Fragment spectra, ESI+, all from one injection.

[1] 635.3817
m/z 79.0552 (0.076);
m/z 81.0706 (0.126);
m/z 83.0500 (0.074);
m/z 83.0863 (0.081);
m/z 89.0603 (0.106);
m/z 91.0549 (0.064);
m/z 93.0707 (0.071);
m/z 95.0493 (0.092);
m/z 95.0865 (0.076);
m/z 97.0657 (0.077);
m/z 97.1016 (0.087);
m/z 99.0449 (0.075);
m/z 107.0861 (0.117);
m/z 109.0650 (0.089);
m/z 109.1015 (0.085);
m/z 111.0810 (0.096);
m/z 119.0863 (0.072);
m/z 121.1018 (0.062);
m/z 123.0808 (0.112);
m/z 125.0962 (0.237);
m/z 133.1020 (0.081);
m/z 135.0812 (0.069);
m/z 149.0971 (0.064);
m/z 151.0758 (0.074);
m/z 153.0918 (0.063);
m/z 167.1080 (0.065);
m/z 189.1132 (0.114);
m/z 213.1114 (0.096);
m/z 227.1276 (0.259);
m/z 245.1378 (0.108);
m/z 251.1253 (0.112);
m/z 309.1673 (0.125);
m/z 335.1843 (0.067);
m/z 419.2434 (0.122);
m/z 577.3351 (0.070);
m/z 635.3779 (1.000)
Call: By mass alone: 151.0758 C9H11O2+, 135.0812 C9H11O+, 121.1018 C9H13+, 119.0863 C9H11+, 111.0810 C7H11O+, 109.1015 C8H13+, 109.0650 C7H9O+, 107.0861 C8H11+, 97.1016 C7H13+, 95.0493 C6H7O+, 91.0549 C7H7+, 89.0603 C4H9O2+, 81.0706 C6H9+. No confident formula. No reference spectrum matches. Eluted at 249 s.

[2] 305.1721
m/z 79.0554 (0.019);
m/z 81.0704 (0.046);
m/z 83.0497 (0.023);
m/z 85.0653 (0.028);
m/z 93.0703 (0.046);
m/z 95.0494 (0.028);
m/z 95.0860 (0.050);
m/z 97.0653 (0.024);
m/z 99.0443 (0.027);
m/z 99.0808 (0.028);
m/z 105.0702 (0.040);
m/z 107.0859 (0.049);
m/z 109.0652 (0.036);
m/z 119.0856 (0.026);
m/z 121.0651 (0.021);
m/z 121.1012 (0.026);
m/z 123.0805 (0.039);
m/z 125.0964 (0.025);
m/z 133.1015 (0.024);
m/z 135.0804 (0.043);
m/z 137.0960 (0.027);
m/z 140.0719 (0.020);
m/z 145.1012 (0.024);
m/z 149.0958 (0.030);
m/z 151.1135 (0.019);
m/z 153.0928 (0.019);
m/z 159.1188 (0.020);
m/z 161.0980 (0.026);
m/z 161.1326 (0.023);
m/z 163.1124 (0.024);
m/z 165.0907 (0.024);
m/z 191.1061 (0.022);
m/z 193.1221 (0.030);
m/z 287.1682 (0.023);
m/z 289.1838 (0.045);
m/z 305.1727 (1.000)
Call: Tentative composition C16H26NaO4+. This ion alone may not settle the call. (p = 0.80). Eluted at 250 s.
Fragment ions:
m/z 81.0704 C6H9+
m/z 83.0497 C5H7O+
m/z 85.0653 C5H9O+
m/z 93.0703 C7H9+
m/z 95.0494 C6H7O+
m/z 95.0860 C7H11+
m/z 97.0653 C6H9O+
m/z 99.0443 C5H7O2+
m/z 99.0808 C6H11O+
m/z 105.0702 C8H9+
m/z 107.0859 C8H11+
m/z 109.0652 C7H9O+
m/z 119.0856 C9H11+
m/z 121.0651 C8H9O+
m/z 121.1012 C9H13+
m/z 133.1015 C10H13+
m/z 135.0804 C9H11O+
m/z 137.0960 C9H13O+
m/z 145.1012 C11H13+
m/z 149.0958 C10H13O+
m/z 161.1326 C12H17+
m/z 163.1124 C11H15O+
m/z 165.0907 C10H13O2+
m/z 191.1061 C12H15O2+
m/z 193.1221 C12H17O2+
m/z 305.1727 C16H26NaO4+ precursor

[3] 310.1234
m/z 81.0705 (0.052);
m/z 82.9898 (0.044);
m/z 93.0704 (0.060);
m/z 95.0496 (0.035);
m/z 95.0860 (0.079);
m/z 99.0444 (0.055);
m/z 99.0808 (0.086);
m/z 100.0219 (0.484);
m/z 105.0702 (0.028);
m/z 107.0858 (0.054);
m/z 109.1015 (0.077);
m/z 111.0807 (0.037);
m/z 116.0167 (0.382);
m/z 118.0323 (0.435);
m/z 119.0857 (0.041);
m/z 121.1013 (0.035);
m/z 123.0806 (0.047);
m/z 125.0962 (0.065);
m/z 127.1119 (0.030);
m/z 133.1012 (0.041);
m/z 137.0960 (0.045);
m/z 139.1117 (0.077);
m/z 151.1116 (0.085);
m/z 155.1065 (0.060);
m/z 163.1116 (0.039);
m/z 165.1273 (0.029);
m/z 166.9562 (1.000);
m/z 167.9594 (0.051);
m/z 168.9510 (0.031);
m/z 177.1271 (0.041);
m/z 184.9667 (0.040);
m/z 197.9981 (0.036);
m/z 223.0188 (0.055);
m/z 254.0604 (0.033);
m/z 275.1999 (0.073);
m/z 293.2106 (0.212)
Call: By mass alone: 155.1065 C9H15O2+, 151.1116 C10H15O+, 139.1117 C9H15O+, 109.1015 C8H13+, 107.0858 C8H11+, 99.0808 C6H11O+, 99.0444 C5H7O2+, 95.0860 C7H11+, 93.0704 C7H9+, 81.0705 C6H9+. No confident formula. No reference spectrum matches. Eluted at 251 s.

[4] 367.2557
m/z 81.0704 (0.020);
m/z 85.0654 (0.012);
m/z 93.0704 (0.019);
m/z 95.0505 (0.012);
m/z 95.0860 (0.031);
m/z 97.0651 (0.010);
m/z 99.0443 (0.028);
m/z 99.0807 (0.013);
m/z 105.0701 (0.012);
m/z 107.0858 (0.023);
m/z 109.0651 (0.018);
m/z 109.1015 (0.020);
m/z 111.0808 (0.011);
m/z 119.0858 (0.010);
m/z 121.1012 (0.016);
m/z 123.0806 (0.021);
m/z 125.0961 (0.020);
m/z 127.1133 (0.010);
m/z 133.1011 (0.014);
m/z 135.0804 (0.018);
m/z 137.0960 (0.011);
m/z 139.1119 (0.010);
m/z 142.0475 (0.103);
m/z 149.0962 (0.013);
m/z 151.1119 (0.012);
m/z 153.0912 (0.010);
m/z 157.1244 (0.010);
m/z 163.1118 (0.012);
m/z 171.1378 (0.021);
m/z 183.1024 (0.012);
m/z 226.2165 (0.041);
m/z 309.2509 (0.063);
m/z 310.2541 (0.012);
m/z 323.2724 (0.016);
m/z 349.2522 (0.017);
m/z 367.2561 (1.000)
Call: Likely formula C18H36N2O4 ([M+Na]+, ion C18H36N2NaO4+). (p = 0.85). Eluted at 251 s.
Ranked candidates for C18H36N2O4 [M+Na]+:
CCCCCCCCCCCC(=O)NCCN(CCO)CC(=O)O, p=0.45
other, p=0.55
Fragment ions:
m/z 81.0704 C6H9+
m/z 85.0654 C5H9O+
m/z 93.0704 C7H9+
m/z 95.0860 C7H11+
m/z 97.0651 C6H9O+
m/z 99.0443 C5H7O2+
m/z 99.0807 C6H11O+
m/z 105.0701 C8H9+
m/z 107.0858 C8H11+
m/z 109.0651 C7H9O+
m/z 109.1015 C8H13+
m/z 111.0808 C7H11O+
m/z 119.0858 C9H11+
m/z 121.1012 C9H13+
m/z 133.1011 C10H13+
m/z 135.0804 C9H11O+
m/z 137.0960 C9H13O+
m/z 139.1119 C9H15O+
m/z 142.0475 C4H9NNaO3+
m/z 149.0962 C10H13O+
m/z 151.1119 C10H15O+
m/z 153.0912 C9H13O2+
m/z 163.1118 C11H15O+
m/z 171.1378 C10H19O2+
m/z 183.1024 C10H15O3+
m/z 226.2165 C14H28NO+
m/z 309.2509 C16H34N2NaO2+ (loss of C2H2O2)
m/z 367.2561 C18H36N2NaO4+ precursor

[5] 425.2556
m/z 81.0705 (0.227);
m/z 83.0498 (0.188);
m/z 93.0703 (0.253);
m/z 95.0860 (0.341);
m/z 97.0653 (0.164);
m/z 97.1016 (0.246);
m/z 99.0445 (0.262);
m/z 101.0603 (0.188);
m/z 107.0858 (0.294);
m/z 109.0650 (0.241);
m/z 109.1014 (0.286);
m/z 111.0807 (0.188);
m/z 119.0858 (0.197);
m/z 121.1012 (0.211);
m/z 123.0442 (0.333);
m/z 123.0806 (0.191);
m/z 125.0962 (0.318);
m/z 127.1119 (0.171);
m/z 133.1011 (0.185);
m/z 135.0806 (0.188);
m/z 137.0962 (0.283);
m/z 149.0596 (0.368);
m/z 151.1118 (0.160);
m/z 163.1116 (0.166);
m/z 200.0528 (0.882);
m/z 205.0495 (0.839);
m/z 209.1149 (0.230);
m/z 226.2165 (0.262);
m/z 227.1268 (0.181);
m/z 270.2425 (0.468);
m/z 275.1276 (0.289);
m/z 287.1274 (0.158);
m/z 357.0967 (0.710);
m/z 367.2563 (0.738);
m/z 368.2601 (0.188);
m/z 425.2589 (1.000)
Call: By mass alone: 163.1116 C11H15O+, 151.1118 C10H15O+, 137.0962 C9H13O+, 135.0806 C9H11O+, 133.1011 C10H13+, 127.1119 C8H15O+, 123.0442 C7H7O2+, 121.1012 C9H13+, 119.0858 C9H11+, 111.0807 C7H11O+, 109.1014 C8H13+, 109.0650 C7H9O+, 107.0858 C8H11+, 101.0603 C5H9O2+, 99.0445 C5H7O2+, 97.1016 C7H13+, 97.0653 C6H9O+, 95.0860 C7H11+, 93.0703 C7H9+, 83.0498 C5H7O+, 81.0705 C6H9+. No confident formula. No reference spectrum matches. Eluted at 251 s.

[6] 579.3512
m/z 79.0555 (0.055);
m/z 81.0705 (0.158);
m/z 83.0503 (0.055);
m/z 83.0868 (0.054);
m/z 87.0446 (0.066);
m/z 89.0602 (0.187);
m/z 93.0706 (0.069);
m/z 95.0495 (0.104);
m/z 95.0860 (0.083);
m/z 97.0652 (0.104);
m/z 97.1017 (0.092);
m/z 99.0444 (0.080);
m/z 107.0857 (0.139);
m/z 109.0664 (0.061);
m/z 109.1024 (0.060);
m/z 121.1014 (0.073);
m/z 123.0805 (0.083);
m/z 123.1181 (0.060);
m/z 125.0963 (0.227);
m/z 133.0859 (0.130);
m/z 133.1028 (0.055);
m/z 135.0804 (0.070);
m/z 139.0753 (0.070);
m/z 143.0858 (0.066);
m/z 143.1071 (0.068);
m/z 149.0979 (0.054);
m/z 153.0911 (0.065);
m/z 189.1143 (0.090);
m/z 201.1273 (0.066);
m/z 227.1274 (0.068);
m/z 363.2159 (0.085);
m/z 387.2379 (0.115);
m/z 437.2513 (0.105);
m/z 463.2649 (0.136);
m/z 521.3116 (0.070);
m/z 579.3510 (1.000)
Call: Tentative composition C32H51O9+. A better scan would help confirm this. (p = 0.78). Eluted at 252 s.
Fragment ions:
m/z 81.0705 C6H9+
m/z 87.0446 C4H7O2+
m/z 93.0706 C7H9+
m/z 95.0495 C6H7O+
m/z 95.0860 C7H11+
m/z 97.0652 C6H9O+
m/z 97.1017 C7H13+
m/z 99.0444 C5H7O2+
m/z 107.0857 C8H11+
m/z 121.1014 C9H13+
m/z 135.0804 C9H11O+
m/z 139.0753 C8H11O2+
m/z 143.0858 C11H11+
m/z 143.1071 C8H15O2+
m/z 153.0911 C9H13O2+
m/z 201.1273 C14H17O+
m/z 227.1274 C12H19O4+
m/z 363.2159 C21H31O5+
m/z 387.2379 C20H35O7+
m/z 521.3116 C29H45O8+ (loss of C3H6O)
m/z 579.3510 C32H51O9+ precursor

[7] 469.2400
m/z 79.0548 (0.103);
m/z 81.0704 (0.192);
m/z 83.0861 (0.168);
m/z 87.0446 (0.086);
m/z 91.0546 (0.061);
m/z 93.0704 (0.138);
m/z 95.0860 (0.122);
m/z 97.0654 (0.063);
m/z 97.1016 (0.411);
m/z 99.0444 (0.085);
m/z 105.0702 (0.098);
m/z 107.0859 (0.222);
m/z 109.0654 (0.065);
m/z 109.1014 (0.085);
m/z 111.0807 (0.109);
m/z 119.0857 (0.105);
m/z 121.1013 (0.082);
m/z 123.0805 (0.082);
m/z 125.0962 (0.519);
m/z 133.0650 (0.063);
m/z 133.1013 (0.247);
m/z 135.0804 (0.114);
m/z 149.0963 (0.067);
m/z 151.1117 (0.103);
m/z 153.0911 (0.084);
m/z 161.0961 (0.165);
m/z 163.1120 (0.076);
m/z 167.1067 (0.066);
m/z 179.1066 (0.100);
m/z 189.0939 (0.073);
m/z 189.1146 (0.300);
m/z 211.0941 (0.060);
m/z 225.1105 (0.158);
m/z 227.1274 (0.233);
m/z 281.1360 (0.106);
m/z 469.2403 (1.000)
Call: Likely formula C22H38O9 ([M+Na]+, ion C22H38NaO9+). A better scan would help confirm this. (p = 0.83). Eluted at 252 s.
Fragment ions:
m/z 79.0548 C6H7+
m/z 81.0704 C6H9+
m/z 83.0861 C6H11+
m/z 87.0446 C4H7O2+
m/z 91.0546 C7H7+
m/z 93.0704 C7H9+
m/z 95.0860 C7H11+
m/z 97.0654 C6H9O+
m/z 97.1016 C7H13+
m/z 99.0444 C5H7O2+
m/z 105.0702 C8H9+
m/z 107.0859 C8H11+
m/z 109.0654 C7H9O+
m/z 109.1014 C8H13+
m/z 111.0807 C7H11O+
m/z 119.0857 C9H11+
m/z 121.1013 C9H13+
m/z 133.0650 C9H9O+
m/z 133.1013 C10H13+
m/z 135.0804 C9H11O+
m/z 149.0963 C10H13O+
m/z 151.1117 C10H15O+
m/z 153.0911 C9H13O2+
m/z 161.0961 C11H13O+
m/z 163.1120 C11H15O+
m/z 167.1067 C10H15O2+
m/z 179.1066 C11H15O2+
m/z 211.0941 C9H16NaO4+
m/z 225.1105 C10H18NaO4+
m/z 227.1274 C12H19O4+
m/z 281.1360 C13H22NaO5+
m/z 469.2403 C22H38NaO9+ precursor

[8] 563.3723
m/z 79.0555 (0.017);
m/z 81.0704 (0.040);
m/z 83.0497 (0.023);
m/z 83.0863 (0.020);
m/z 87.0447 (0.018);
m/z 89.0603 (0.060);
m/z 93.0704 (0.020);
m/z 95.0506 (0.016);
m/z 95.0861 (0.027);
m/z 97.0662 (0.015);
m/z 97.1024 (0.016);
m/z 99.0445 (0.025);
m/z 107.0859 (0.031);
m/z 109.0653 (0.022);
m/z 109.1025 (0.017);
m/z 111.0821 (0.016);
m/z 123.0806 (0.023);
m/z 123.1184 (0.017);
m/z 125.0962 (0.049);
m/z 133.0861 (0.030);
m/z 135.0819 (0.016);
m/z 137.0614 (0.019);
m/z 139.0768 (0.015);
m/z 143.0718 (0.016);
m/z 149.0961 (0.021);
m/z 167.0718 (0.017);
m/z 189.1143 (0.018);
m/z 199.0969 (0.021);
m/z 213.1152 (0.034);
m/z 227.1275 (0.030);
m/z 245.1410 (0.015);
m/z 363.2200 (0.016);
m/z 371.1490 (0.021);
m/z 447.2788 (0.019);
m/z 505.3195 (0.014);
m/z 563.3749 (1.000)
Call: By mass alone: 149.0961 C10H13O+, 133.0861 C6H13O3+, 109.0653 C7H9O+, 107.0859 C8H11+, 99.0445 C5H7O2+, 95.0861 C7H11+, 93.0704 C7H9+, 89.0603 C4H9O2+, 87.0447 C4H7O2+, 83.0863 C6H11+, 83.0497 C5H7O+, 81.0704 C6H9+. No confident formula. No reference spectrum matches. Eluted at 253 s.

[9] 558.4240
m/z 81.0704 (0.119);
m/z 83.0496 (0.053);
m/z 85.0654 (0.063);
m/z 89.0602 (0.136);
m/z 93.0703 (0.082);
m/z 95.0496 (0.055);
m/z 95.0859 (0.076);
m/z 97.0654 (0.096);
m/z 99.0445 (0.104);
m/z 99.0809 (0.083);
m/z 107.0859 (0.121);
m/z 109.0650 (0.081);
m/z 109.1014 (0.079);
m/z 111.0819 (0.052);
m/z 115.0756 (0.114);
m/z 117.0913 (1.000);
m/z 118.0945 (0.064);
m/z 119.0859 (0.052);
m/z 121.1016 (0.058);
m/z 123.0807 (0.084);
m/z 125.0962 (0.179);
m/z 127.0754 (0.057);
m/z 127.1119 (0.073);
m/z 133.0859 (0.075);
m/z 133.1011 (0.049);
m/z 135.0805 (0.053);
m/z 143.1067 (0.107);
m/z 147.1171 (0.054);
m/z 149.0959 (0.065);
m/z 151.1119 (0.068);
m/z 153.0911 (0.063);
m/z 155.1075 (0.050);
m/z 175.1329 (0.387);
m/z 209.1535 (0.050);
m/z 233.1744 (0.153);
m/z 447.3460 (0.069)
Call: Likely PPG (9), CC(O)COC(C)COC(C)COC(C)COC(C)COC(C)COC(C)COC(C)COC(C)CO (C27H56O10, [M+NH4]+). (p = 0.81). Eluted at 253 s.
Ranked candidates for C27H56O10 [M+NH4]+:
PPG (9), CC(O)COC(C)COC(C)COC(C)COC(C)COC(C)COC(C)COC(C)COC(C)CO, p=0.81
other, p=0.19
Fragment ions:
m/z 81.0704 C6H9+
m/z 83.0496 C5H7O+
m/z 85.0654 C5H9O+
m/z 89.0602 C4H9O2+ (piece *COC(C)CO)
m/z 93.0703 C7H9+
m/z 95.0496 C6H7O+
m/z 95.0859 C7H11+
m/z 97.0654 C6H9O+
m/z 99.0445 C5H7O2+
m/z 99.0809 C6H11O+
m/z 107.0859 C8H11+
m/z 109.0650 C7H9O+
m/z 109.1014 C8H13+
m/z 115.0756 C6H11O2+
m/z 117.0913 C6H13O2+
m/z 119.0859 C9H11+
m/z 121.1016 C9H13+
m/z 127.0754 C7H11O2+
m/z 127.1119 C8H15O+
m/z 133.0859 C6H13O3+
m/z 133.1011 C10H13+
m/z 135.0805 C9H11O+
m/z 143.1067 C8H15O2+
m/z 147.1171 C11H15+
m/z 149.0959 C10H13O+
m/z 151.1119 C10H15O+
m/z 153.0911 C9H13O2+
m/z 155.1075 C9H15O2+
m/z 175.1329 C9H19O3+
m/z 209.1535 C13H21O2+
m/z 233.1744 C12H25O4+

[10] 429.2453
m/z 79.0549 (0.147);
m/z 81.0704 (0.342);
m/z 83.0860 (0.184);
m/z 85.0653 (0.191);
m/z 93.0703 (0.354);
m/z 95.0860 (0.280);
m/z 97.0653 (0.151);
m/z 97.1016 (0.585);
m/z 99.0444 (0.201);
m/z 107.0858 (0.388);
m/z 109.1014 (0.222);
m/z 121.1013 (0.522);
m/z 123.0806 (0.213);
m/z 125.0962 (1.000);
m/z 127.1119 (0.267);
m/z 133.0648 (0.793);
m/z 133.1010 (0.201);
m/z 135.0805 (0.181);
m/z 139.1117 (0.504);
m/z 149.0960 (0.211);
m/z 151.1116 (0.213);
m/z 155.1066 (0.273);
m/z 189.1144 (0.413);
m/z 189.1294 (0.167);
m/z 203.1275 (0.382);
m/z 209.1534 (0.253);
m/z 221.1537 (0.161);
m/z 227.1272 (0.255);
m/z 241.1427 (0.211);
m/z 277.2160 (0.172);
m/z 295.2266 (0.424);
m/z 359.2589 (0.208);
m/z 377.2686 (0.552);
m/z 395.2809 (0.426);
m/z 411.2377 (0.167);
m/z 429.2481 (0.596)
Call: By mass alone: 155.1066 C9H15O2+, 151.1116 C10H15O+, 149.0960 C10H13O+, 139.1117 C9H15O+, 135.0805 C9H11O+, 133.1010 C10H13+, 127.1119 C8H15O+, 121.1013 C9H13+, 109.1014 C8H13+, 107.0858 C8H11+, 99.0444 C5H7O2+, 97.1016 C7H13+, 97.0653 C6H9O+, 95.0860 C7H11+, 93.0703 C7H9+, 85.0653 C5H9O+, 83.0860 C6H11+, 81.0704 C6H9+, 79.0549 C6H7+. No confident formula. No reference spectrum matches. Eluted at 254 s.

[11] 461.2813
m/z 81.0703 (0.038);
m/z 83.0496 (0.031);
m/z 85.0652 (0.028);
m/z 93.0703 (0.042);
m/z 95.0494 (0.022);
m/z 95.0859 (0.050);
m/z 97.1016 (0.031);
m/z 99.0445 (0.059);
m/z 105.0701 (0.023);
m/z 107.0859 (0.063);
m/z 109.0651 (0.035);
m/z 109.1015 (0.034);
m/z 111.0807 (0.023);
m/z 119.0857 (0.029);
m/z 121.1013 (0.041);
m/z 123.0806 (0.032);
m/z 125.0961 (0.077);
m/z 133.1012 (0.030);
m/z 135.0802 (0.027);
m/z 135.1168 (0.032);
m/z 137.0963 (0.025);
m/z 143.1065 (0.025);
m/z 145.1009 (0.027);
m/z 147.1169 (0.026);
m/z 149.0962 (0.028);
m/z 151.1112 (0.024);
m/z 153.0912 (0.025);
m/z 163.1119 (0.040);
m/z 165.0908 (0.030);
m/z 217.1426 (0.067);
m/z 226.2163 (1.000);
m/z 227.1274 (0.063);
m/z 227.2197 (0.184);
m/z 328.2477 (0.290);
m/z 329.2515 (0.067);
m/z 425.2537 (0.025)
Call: By mass alone: 107.0859 C8H11+, 99.0445 C5H7O2+. No confident formula. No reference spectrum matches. Eluted at 254 s.

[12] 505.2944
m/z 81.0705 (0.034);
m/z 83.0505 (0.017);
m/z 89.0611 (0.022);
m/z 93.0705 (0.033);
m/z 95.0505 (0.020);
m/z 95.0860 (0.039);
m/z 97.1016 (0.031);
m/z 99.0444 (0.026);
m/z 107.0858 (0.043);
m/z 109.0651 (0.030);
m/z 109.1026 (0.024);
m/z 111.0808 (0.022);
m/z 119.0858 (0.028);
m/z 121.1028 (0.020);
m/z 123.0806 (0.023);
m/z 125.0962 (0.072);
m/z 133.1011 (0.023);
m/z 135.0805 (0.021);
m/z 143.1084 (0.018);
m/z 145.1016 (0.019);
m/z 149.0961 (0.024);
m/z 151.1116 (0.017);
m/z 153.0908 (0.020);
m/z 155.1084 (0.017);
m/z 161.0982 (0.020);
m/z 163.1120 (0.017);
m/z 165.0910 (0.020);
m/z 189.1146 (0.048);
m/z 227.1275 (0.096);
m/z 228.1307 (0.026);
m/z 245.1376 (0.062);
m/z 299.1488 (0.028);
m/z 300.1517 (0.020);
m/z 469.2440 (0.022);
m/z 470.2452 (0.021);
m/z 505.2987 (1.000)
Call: By mass alone: 163.1120 C11H15O+, 151.1116 C10H15O+, 149.0961 C10H13O+, 145.1016 C11H13+, 135.0805 C9H11O+, 133.1011 C10H13+, 119.0858 C9H11+, 111.0808 C7H11O+, 109.0651 C7H9O+, 107.0858 C8H11+, 99.0444 C5H7O2+, 97.1016 C7H13+, 95.0860 C7H11+, 93.0705 C7H9+, 81.0705 C6H9+. Formula candidates: C24H45N2O7S+ (score 0.16, explains 88%). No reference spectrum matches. Eluted at 254 s.

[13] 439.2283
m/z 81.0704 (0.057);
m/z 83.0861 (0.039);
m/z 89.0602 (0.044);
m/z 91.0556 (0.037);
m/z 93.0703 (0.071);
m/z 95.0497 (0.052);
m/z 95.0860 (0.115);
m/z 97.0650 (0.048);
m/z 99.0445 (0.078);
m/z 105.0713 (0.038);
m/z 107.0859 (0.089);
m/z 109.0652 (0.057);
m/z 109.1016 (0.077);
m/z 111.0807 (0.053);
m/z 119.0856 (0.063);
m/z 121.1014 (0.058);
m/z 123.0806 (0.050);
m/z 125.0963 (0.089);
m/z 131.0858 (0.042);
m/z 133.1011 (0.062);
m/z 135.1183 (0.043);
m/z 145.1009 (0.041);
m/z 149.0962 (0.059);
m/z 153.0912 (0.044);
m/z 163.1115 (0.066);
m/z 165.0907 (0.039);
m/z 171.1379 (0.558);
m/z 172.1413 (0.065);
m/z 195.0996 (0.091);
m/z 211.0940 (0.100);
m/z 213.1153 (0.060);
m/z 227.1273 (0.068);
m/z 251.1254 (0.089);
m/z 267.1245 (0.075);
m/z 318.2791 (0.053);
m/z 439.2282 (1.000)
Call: Likely formula C21H36O8 ([M+Na]+, ion C21H36NaO8+). A better scan would help confirm this. (p = 0.77). Eluted at 254 s.
Fragment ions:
m/z 81.0704 C6H9+
m/z 83.0861 C6H11+
m/z 89.0602 C4H9O2+
m/z 93.0703 C7H9+
m/z 95.0497 C6H7O+
m/z 95.0860 C7H11+
m/z 97.0650 C6H9O+
m/z 99.0445 C5H7O2+
m/z 107.0859 C8H11+
m/z 109.0652 C7H9O+
m/z 109.1016 C8H13+
m/z 111.0807 C7H11O+
m/z 119.0856 C9H11+
m/z 121.1014 C9H13+
m/z 131.0858 C10H11+
m/z 133.1011 C10H13+
m/z 145.1009 C11H13+
m/z 149.0962 C10H13O+
m/z 153.0912 C9H13O2+
m/z 163.1115 C11H15O+
m/z 165.0907 C10H13O2+
m/z 171.1379 C10H19O2+
m/z 195.0996 C9H16NaO3+
m/z 211.0940 C9H16NaO4+
m/z 227.1273 C12H19O4+
m/z 251.1254 C12H20NaO4+
m/z 439.2282 C21H36NaO8+ precursor

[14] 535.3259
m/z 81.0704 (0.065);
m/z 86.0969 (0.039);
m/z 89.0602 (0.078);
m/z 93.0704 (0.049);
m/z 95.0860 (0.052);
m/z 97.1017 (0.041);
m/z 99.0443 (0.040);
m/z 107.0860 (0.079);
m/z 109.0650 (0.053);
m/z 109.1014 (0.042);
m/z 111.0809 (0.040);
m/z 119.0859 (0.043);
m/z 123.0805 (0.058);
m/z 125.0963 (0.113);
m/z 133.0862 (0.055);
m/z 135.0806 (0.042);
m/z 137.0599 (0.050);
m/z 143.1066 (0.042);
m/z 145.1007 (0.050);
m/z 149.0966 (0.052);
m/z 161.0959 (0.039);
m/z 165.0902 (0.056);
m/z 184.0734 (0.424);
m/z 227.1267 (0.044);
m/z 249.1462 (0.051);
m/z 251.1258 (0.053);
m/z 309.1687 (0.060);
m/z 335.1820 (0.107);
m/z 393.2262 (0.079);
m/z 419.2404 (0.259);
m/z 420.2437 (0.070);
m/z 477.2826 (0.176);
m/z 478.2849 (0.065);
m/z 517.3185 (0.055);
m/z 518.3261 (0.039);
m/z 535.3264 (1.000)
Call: By mass alone: 149.0966 C10H13O+, 145.1007 C11H13+, 143.1066 C8H15O2+, 135.0806 C9H11O+, 133.0862 C6H13O3+, 119.0859 C9H11+, 111.0809 C7H11O+, 109.1014 C8H13+, 109.0650 C7H9O+, 107.0860 C8H11+, 99.0443 C5H7O2+, 97.1017 C7H13+, 95.0860 C7H11+, 93.0704 C7H9+, 89.0602 C4H9O2+, 86.0969 C5H12N+, 81.0704 C6H9+. No confident formula. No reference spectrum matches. Eluted at 254 s.

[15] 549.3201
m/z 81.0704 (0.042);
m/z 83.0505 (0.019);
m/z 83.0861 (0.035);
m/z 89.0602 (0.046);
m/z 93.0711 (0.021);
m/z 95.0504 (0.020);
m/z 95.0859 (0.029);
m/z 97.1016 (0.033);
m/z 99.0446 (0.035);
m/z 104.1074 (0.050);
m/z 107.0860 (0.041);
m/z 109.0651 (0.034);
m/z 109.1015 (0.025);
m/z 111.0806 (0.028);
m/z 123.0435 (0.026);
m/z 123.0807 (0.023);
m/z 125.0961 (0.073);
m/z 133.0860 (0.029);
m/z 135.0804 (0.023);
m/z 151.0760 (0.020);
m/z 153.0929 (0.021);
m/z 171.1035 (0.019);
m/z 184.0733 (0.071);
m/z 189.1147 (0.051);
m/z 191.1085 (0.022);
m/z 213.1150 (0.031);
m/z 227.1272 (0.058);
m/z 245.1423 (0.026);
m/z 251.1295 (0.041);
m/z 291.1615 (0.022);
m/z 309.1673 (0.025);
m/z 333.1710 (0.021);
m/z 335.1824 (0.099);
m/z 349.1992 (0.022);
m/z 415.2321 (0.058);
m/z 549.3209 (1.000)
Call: By mass alone: 151.0760 C9H11O2+, 135.0804 C9H11O+, 133.0860 C6H13O3+, 111.0806 C7H11O+, 109.1015 C8H13+, 109.0651 C7H9O+, 107.0860 C8H11+, 104.1074 C5H14NO+, 99.0446 C5H7O2+, 97.1016 C7H13+, 95.0859 C7H11+, 89.0602 C4H9O2+, 83.0861 C6H11+, 81.0704 C6H9+. Formula candidates: C26H49N2O8S+ (score 0.27, explains 95%). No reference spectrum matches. Eluted at 255 s.

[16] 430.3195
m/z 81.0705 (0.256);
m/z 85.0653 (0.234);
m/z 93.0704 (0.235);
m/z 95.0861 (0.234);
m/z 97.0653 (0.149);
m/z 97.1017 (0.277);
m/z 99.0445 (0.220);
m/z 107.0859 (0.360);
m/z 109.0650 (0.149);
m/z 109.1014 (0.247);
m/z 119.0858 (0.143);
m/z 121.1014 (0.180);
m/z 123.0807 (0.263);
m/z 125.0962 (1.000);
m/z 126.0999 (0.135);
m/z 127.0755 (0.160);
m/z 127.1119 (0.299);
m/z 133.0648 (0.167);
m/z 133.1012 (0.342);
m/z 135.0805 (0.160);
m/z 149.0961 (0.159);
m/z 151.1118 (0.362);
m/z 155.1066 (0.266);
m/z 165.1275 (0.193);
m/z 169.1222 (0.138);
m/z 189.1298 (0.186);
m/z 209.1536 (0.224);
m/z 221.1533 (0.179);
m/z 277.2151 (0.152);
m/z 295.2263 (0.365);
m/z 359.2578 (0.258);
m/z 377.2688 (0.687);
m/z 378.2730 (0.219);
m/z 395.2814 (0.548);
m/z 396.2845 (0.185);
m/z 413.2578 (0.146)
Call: By mass alone: 169.1222 C10H17O2+, 165.1275 C11H17O+, 155.1066 C9H15O2+, 151.1118 C10H15O+, 149.0961 C10H13O+, 135.0805 C9H11O+, 133.1012 C10H13+, 127.1119 C8H15O+, 127.0755 C7H11O2+, 121.1014 C9H13+, 119.0858 C9H11+, 109.1014 C8H13+, 109.0650 C7H9O+, 107.0859 C8H11+, 99.0445 C5H7O2+, 97.1017 C7H13+, 97.0653 C6H9O+, 95.0861 C7H11+, 93.0704 C7H9+, 85.0653 C5H9O+, 81.0705 C6H9+. No confident formula. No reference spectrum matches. Eluted at 255 s.

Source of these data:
Listed for the study as a whole: Homo sapiens, environmental samples
Mass spectrometer: Orbitrap (Q-Exactive)
Study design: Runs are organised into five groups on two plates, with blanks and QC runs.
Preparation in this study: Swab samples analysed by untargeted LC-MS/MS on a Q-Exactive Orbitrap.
Sample metadata: material: swab
Accession: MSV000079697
